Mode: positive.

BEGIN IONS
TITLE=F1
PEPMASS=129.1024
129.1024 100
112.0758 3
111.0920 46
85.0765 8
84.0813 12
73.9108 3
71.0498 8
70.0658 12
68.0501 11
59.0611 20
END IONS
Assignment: Likely formula C6H12N2O ([M+H]+, ion C6H13N2O+). Estimated probability 0.76. It comes off at 8.2 min. Energy setting: 30.
Peak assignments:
- 59.0611: C2H7N2+ (C4H6O lost)
- 68.0501: C4H6N+ (C2H7NO lost)
- 70.0658: C4H8N+ (C2H5NO lost)
- 71.0498: C4H7O+ (C2H6N2 lost)
- 84.0813: C5H10N+ (CH3NO lost)
- 85.0765: C4H9N2+ (C2H4O lost)
- 111.0920: C6H11N2+ (H2O lost)
- 112.0758: C6H10NO+ (NH3 lost)
- 129.1024: C6H13N2O+ (precursor)

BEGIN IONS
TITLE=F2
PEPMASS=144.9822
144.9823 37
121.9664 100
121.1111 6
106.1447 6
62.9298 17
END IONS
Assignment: Likely inorganic or metal-containing ion. Estimated probability 0.65. It comes off at 8.2 min. Energy setting: 30.

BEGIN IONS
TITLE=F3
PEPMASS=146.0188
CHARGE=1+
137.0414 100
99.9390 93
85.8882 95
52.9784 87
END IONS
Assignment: Likely inorganic or metal-containing ion. Estimated probability 0.65. It comes off at 8.2 min. Energy setting: 30.

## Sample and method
Sample origin: Mus musculus
Instrument: Thermo Q Exactive HF-X Orbitrap
Study design: Liver-specific Pptc7 knockout (AAV8-Cre in Pptc7-flox mice) was compared with control vector mice under fed or 18 h fasting conditions. The study profiles liver metabolites to explore metabolic changes from Pptc7 loss. All knockout samples are fasted and all wild-type samples are fed.
Method: HILIC positive mode
Treatment: fed (control)
Extract: acetonitrile/methanol/water 4/4/2
Material: Liver
Genotype: wild type
Dataset: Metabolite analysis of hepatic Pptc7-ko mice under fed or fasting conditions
